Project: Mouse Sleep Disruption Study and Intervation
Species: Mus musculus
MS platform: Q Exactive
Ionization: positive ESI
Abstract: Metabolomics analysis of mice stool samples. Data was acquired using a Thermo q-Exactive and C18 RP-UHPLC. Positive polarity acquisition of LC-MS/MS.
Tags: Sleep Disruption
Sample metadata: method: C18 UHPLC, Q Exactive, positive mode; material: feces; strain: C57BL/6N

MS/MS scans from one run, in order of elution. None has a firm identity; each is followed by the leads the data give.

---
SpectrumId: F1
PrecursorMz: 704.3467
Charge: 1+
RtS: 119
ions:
- [86.0966, 100, "C5H12N+"]
- [215.1395, 29, "C10H19N2O3+"]
- [132.1021, 23, "C6H14NO2+"]
- [243.1342, 22]
- [217.0824, 17]
- [102.0551, 16, "C4H8NO2+"]
- [70.0656, 14, "C4H8N+"]
- [189.0875, 12]
- [189.1237, 9, "C8H17N2O3+"]
- [246.1451, 9]
- [199.0715, 8]
- [84.0446, 8, "C4H6NO+"]
- [143.1182, 8, "C7H15N2O+"]
- [72.0812, 7, "C4H10N+"]
- [274.1035, 7]
- [462.2195, 7]
- [187.0712, 6, "C7H11N2O4+"]
- [171.0768, 6, "C7H11N2O3+"]
Ion C29H50N7O13+, likely [M+H]+ of C29H49N7O13; structure open.

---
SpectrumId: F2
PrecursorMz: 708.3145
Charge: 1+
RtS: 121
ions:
- [120.0810, 100]
- [86.0967, 80, "C5H12N+"]
- [147.0767, 73, "C5H11N2O3+"]
- [70.0656, 65, "C4H8N+"]
- [260.1609, 42]
- [130.0504, 35, "C5H8NO3+"]
- [263.1028, 26]
- [187.0714, 25, "C7H11N2O4+"]
- [84.0446, 23, "C4H6NO+"]
- [320.1248, 21]
- [72.0812, 21, "C4H10N+"]
- [84.0811, 19, "C5H10N+"]
- [102.0551, 18, "C4H8NO2+"]
- [215.1397, 16, "C10H19N2O3+"]
- [302.0975, 15]
- [235.1076, 15, "C12H15N2O3+"]
- [243.1348, 15]
- [116.0710, 14, "C5H10NO2+"]
Tentative composition C31H46N7O12+. This scan alone may not settle the call.

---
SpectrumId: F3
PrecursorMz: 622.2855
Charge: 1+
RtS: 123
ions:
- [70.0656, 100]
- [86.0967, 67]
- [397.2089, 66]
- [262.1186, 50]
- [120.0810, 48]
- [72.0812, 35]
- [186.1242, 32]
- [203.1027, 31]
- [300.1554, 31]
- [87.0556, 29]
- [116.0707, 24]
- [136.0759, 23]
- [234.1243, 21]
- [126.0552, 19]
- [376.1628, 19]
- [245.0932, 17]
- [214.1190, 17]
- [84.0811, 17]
Small ions: 116.0707 C5H10NO2+, 87.0556 C3H7N2O+, 86.0967 C5H12N+, 84.0811 C5H10N+, 72.0812 C4H10N+, 70.0656 C4H8N+. Possible markers: 86.0967 (leucine or isoleucine immonium), 84.0811 (lysine or pipecolate immonium), 70.0656 (proline immonium). No confident formula. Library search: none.

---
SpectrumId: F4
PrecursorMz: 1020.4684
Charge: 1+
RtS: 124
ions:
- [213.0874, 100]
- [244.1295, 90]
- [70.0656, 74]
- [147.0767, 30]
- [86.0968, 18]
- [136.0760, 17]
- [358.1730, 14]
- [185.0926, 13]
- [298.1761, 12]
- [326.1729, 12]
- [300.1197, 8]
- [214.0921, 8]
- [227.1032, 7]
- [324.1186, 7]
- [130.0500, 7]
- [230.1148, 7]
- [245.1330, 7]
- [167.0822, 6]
Small ions: 130.0500 C5H8NO3+, 86.0968 C5H12N+, 70.0656 C4H8N+. Possible markers: 86.0968 (leucine or isoleucine immonium), 70.0656 (proline immonium). No confident formula. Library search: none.

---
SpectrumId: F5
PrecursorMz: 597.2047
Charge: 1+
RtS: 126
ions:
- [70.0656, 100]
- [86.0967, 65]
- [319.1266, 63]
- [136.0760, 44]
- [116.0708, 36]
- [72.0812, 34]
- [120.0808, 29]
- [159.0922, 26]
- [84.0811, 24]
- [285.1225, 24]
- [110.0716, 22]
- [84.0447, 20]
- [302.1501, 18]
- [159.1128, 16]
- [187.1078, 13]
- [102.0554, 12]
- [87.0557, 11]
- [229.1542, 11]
Small ions: 116.0708 C5H10NO2+, 102.0554 C4H8NO2+, 87.0557 C3H7N2O+, 86.0967 C5H12N+, 84.0811 C5H10N+, 84.0447 C4H6NO+, 72.0812 C4H10N+, 70.0656 C4H8N+. Possible markers: 86.0967 (leucine or isoleucine immonium), 84.0811 (lysine or pipecolate immonium), 84.0447 (glutamate or glutamine fragment). No confident formula. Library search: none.

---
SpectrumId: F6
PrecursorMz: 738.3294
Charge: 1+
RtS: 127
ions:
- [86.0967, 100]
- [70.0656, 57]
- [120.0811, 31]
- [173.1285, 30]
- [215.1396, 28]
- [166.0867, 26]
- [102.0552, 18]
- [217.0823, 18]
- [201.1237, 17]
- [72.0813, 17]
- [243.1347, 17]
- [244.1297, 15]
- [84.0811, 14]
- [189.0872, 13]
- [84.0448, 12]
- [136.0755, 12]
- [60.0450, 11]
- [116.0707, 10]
Small ions: 116.0707 C5H10NO2+, 102.0552 C4H8NO2+, 86.0967 C5H12N+, 84.0811 C5H10N+, 84.0448 C4H6NO+, 72.0813 C4H10N+, 70.0656 C4H8N+, 60.0450 C2H6NO+. Possible markers: 86.0967 (leucine or isoleucine immonium), 70.0656 (proline immonium). No confident formula. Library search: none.

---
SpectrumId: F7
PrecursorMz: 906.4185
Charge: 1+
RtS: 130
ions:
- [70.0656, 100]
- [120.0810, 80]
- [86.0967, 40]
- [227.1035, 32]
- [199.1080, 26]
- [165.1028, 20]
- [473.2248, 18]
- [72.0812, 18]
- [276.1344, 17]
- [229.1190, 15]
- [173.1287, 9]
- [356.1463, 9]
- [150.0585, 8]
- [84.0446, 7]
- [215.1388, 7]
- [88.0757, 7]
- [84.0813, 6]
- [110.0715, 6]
Small ions: 88.0757 C4H10NO+, 86.0967 C5H12N+, 84.0813 C5H10N+, 84.0446 C4H6NO+, 72.0812 C4H10N+, 70.0656 C4H8N+. Possible markers: 86.0967 (leucine or isoleucine immonium), 70.0656 (proline immonium). No confident formula. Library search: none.

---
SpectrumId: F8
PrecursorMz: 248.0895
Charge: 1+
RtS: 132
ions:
- [248.0897, 100, "precursor"]
- [86.0967, 16, "C5H12N+"]
- [70.0656, 14, "C4H8N+"]
- [124.0870, 11]
- [84.0811, 6, "C5H10N+"]
- [110.0717, 4]
- [120.0809, 4]
- [230.0789, 4, "C11H13NNaO3+ loss of H2O"]
- [72.0812, 4, "C4H10N+"]
- [69.0704, 3, "C5H9+"]
- [137.0460, 3]
- [202.0869, 2]
- [88.0397, 2, "C3H6NO2+"]
- [161.0961, 1, "C11H13O+ loss of H2NNaO3"]
- [136.0761, 1, "C8H10NO+"]
- [130.0654, 1, "C9H8N+"]
- [60.0450, 1, "C2H6NO+"]
- [87.0999, 1]
Tentative composition C11H15NNaO4+.

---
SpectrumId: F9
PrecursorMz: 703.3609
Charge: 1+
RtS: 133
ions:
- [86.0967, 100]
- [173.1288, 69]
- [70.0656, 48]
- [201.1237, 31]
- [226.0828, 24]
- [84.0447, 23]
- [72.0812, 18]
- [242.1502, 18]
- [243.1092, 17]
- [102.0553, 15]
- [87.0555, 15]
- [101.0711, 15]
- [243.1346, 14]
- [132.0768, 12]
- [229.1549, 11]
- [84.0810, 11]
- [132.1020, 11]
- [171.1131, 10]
Small ions: 102.0553 C4H8NO2+, 101.0711 C4H9N2O+, 87.0555 C3H7N2O+, 86.0967 C5H12N+, 84.0810 C5H10N+, 84.0447 C4H6NO+, 72.0812 C4H10N+, 70.0656 C4H8N+. Possible markers: 86.0967 (leucine or isoleucine immonium), 84.0447 (glutamate or glutamine fragment), 70.0656 (proline immonium). No confident formula. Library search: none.

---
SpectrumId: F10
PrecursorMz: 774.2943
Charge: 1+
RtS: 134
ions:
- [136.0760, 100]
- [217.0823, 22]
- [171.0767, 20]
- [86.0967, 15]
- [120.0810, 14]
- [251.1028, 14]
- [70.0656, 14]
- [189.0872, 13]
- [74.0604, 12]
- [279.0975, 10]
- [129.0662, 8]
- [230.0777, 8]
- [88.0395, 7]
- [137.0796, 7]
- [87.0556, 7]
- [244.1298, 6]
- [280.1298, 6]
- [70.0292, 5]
Small ions: 88.0395 C3H6NO2+, 87.0556 C3H7N2O+, 86.0967 C5H12N+, 74.0604 C3H8NO+, 70.0656 C4H8N+, 70.0292 C3H4NO+. No confident formula. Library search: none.

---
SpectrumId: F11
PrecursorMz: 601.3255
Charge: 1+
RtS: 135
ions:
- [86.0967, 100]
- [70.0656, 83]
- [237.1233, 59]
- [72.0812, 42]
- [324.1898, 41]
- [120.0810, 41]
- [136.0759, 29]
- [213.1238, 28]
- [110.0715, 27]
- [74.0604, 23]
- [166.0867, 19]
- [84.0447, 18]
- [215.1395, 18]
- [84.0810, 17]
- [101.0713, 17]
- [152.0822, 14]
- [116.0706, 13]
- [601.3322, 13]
Small ions: 116.0706 C5H10NO2+, 101.0713 C4H9N2O+, 86.0967 C5H12N+, 84.0810 C5H10N+, 84.0447 C4H6NO+, 74.0604 C3H8NO+, 72.0812 C4H10N+, 70.0656 C4H8N+. Possible markers: 86.0967 (leucine or isoleucine immonium), 84.0810 (lysine or pipecolate immonium), 84.0447 (glutamate or glutamine fragment). No confident formula. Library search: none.

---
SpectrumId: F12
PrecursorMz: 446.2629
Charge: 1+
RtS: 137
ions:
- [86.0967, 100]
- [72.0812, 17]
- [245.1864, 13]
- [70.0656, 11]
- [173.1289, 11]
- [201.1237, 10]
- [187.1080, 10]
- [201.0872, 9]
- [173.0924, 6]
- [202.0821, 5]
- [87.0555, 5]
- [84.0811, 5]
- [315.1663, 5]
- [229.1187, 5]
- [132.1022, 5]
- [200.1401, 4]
Small ions: 86.0967 C5H12N+, 72.0812 C4H10N+, 70.0656 C4H8N+. No confident formula. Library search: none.

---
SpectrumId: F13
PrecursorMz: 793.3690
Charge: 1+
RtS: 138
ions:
- [70.0656, 100, "C4H8N+"]
- [86.0967, 86, "C5H12N+"]
- [136.0763, 26, "C8H10NO+"]
- [72.0812, 25, "C4H10N+"]
- [116.0709, 24, "C5H10NO2+"]
- [231.0981, 23]
- [84.0811, 22, "C5H10N+"]
- [84.0447, 20, "C4H6NO+"]
- [120.0810, 20]
- [449.2747, 19]
- [215.1394, 16]
- [101.0712, 16, "C4H9N2O+"]
- [201.1234, 14, "C9H17N2O3+"]
- [102.0551, 13, "C4H8NO2+"]
- [229.1558, 13]
- [173.1285, 12, "C8H17N2O2+"]
- [110.0715, 8, "C5H8N3+"]
- [74.0605, 7, "C3H8NO+"]
Ion C33H54N8NaO13+, likely [M+Na]+ of C33H54N8O13; structure open. Another ion of the same compound would help confirm this.

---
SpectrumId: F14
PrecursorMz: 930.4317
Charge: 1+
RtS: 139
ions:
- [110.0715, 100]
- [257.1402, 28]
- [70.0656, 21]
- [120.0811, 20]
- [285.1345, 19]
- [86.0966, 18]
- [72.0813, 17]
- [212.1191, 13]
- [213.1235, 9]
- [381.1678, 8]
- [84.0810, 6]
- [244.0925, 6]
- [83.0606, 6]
Small ions: 86.0966 C5H12N+, 84.0810 C5H10N+, 83.0606 C4H7N2+, 72.0813 C4H10N+, 70.0656 C4H8N+. Possible markers: 86.0966 (leucine or isoleucine immonium), 70.0656 (proline immonium). No confident formula. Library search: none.

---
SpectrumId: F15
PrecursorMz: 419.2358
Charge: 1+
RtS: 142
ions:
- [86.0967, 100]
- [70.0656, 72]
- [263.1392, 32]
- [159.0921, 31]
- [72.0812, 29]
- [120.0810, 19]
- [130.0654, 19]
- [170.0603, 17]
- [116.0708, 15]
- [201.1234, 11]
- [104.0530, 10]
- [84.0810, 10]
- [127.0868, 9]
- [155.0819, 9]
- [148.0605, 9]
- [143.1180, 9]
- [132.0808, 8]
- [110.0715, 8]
Small ions: 132.0808 C9H10N+, 130.0654 C9H8N+, 116.0708 C5H10NO2+, 86.0967 C5H12N+, 84.0810 C5H10N+, 72.0812 C4H10N+, 70.0656 C4H8N+. Possible markers: 130.0654 (indole methylene), 86.0967 (leucine or isoleucine immonium), 70.0656 (proline immonium). Candidate ion formulas, none certain: C23H35N2O3S+ 0.25. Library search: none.

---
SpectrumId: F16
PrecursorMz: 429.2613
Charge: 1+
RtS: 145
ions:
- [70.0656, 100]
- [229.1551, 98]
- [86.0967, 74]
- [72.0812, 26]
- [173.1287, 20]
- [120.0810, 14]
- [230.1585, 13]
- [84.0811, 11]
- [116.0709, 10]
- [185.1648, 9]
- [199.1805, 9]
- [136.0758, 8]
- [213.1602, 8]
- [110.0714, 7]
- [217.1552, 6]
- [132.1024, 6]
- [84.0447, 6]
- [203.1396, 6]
Small ions: 116.0709 C5H10NO2+, 86.0967 C5H12N+, 84.0811 C5H10N+, 84.0447 C4H6NO+, 72.0812 C4H10N+, 70.0656 C4H8N+. Possible markers: 86.0967 (leucine or isoleucine immonium), 70.0656 (proline immonium). No confident formula. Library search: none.

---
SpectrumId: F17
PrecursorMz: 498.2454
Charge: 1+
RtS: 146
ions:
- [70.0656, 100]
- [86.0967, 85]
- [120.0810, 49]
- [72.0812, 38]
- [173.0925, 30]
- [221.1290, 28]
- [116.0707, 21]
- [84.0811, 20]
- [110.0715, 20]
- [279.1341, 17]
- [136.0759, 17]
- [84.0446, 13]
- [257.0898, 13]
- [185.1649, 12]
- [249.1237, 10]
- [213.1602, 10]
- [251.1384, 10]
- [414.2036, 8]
Small ions: 116.0707 C5H10NO2+, 86.0967 C5H12N+, 84.0811 C5H10N+, 84.0446 C4H6NO+, 72.0812 C4H10N+, 70.0656 C4H8N+. Possible markers: 86.0967 (leucine or isoleucine immonium), 84.0811 (lysine or pipecolate immonium), 70.0656 (proline immonium). No confident formula. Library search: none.

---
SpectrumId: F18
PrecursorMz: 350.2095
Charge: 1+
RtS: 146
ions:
- [157.1338, 100, "C8H17N2O+"]
- [86.0966, 91, "C5H12N+"]
- [120.0809, 70]
- [191.1181, 37, "C11H15N2O+"]
- [185.1286, 24, "C9H17N2O2+"]
- [70.0655, 19, "C4H8N+"]
- [166.0865, 13, "C9H12NO2+"]
- [248.1393, 10, "C13H18N3O2+"]
- [219.1134, 9, "C12H15N2O2+"]
- [158.1375, 7]
- [72.0812, 6, "C4H10N+"]
- [84.0810, 5, "C5H10N+"]
- [121.0844, 5]
- [192.1216, 5]
- [132.1022, 4, "C6H14NO2+"]
- [116.0707, 4, "C5H10NO2+"]
- [87.0999, 4]
[M+H]+ of C18H27N3O4; a weak lead is Ala-Phe-Ile, CCC(C)C(NC(=O)C(Cc1ccccc1)NC(=O)C(C)N)C(=O)O or something close to it.
Structure candidates for C18H27N3O4 [M+H]+, most likely first: Ala-Phe-Leu, CC(C)CC(NC(=O)C(Cc1ccccc1)NC(=O)C(C)N)C(=O)O: 0.16 | Ala-Phe-Ile, CCC(C)C(NC(=O)C(Cc1ccccc1)NC(=O)C(C)N)C(=O)O: 0.12 | other: 0.72

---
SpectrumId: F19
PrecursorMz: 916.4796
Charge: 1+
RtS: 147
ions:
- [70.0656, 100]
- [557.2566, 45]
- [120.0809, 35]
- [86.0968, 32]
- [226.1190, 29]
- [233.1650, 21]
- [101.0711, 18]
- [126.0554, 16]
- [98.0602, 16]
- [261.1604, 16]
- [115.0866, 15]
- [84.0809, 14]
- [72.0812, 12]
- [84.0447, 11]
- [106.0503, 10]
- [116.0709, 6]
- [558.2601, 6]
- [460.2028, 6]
Small ions: 116.0709 C5H10NO2+, 115.0866 C5H11N2O+, 106.0503 C3H8NO3+, 101.0711 C4H9N2O+, 86.0968 C5H12N+, 84.0809 C5H10N+, 84.0447 C4H6NO+, 72.0812 C4H10N+, 70.0656 C4H8N+. Possible markers: 86.0968 (leucine or isoleucine immonium), 70.0656 (proline immonium). No confident formula. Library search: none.

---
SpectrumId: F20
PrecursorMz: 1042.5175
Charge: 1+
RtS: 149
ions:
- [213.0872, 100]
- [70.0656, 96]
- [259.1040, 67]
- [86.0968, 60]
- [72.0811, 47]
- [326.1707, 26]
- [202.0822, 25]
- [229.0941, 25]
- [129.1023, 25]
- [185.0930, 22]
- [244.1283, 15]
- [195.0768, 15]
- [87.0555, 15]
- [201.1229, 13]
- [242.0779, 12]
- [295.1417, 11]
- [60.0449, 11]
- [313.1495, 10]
Small ions: 87.0555 C3H7N2O+, 86.0968 C5H12N+, 72.0811 C4H10N+, 70.0656 C4H8N+, 60.0449 C2H6NO+. Possible markers: 86.0968 (leucine or isoleucine immonium), 70.0656 (proline immonium). No confident formula. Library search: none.

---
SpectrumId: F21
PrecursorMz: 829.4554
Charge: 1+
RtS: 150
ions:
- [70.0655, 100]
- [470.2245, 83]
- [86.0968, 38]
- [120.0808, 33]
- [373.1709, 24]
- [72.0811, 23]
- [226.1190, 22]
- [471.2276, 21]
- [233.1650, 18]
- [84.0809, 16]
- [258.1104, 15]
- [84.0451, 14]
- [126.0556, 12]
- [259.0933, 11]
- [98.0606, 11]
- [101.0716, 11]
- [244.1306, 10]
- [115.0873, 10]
Small ions: 126.0556 C6H8NO2+, 115.0873 C5H11N2O+, 101.0716 C4H9N2O+, 98.0606 C5H8NO+, 86.0968 C5H12N+, 84.0809 C5H10N+, 84.0451 C4H6NO+, 72.0811 C4H10N+, 70.0655 C4H8N+. Possible markers: 86.0968 (leucine or isoleucine immonium), 84.0809 (lysine or pipecolate immonium), 70.0655 (proline immonium). No confident formula. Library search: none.

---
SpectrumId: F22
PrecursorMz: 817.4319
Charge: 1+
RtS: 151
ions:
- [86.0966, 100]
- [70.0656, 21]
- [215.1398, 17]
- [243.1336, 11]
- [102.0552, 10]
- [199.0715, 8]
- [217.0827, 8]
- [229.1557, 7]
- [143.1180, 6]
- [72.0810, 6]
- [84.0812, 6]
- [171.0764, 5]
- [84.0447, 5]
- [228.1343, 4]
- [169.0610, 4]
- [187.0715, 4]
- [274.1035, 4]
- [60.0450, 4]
Small ions: 102.0552 C4H8NO2+, 86.0966 C5H12N+, 84.0812 C5H10N+, 72.0810 C4H10N+, 70.0656 C4H8N+. Possible markers: 86.0966 (leucine or isoleucine immonium), 70.0656 (proline immonium). No confident formula. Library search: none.

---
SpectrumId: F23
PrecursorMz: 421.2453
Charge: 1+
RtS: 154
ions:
- [70.0655, 100, "C4H8N+"]
- [86.0967, 70, "C5H12N+"]
- [72.0812, 41, "C4H10N+"]
- [421.2433, 34, "precursor"]
- [120.0810, 20]
- [308.1576, 20, "C13H23N3NaO4+"]
- [185.1653, 20, "C10H21N2O+"]
- [279.1335, 14]
- [140.0684, 13, "C5H11NNaO2+"]
- [84.0811, 11, "C5H10N+"]
- [351.2028, 10]
- [155.0812, 9, "C7H11N2O2+"]
- [116.0707, 9, "C5H10NO2+"]
- [323.2086, 9, "C16H27N4O3+ loss of C3H7NaO2"]
- [211.1059, 8, "C8H16N2NaO3+"]
- [136.0760, 8, "C8H10NO+"]
- [110.0713, 7, "C5H8N3+"]
- [84.0446, 7, "C4H6NO+"]
Tentative composition C19H34N4NaO5+. Another ion of the same compound would help confirm this.

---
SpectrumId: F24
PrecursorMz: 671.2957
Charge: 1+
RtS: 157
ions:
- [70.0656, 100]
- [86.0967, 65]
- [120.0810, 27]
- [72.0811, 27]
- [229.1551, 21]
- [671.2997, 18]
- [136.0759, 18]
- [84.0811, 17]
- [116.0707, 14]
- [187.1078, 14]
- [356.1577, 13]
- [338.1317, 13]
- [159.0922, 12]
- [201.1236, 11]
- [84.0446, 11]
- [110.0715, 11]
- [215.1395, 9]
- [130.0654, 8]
Small ions: 130.0654 C9H8N+, 116.0707 C5H10NO2+, 86.0967 C5H12N+, 84.0811 C5H10N+, 84.0446 C4H6NO+, 72.0811 C4H10N+, 70.0656 C4H8N+. Possible markers: 86.0967 (leucine or isoleucine immonium), 84.0811 (lysine or pipecolate immonium), 70.0656 (proline immonium). No confident formula. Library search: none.

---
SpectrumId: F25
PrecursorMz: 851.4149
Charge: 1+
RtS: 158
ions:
- [86.0967, 100, "C5H12N+"]
- [120.0810, 74]
- [70.0656, 51, "C4H8N+"]
- [215.1403, 27]
- [243.1338, 20, "C11H19N2O4+"]
- [102.0551, 16, "C4H8NO2+"]
- [217.0826, 15]
- [72.0813, 14, "C4H10N+"]
- [177.1025, 12, "C10H13N2O+"]
- [84.0446, 10, "C4H6NO+"]
- [84.0811, 10, "C5H10N+"]
- [116.0708, 9, "C5H10NO2+"]
- [199.0717, 9]
- [229.1556, 6]
- [60.0450, 5, "C2H6NO+"]
- [159.0919, 5, "C10H11N2+"]
- [136.0764, 4, "C8H10NO+"]
- [189.0877, 4]
Tentative composition C46H60N4NaO10+. Another ion of the same compound would help confirm this.
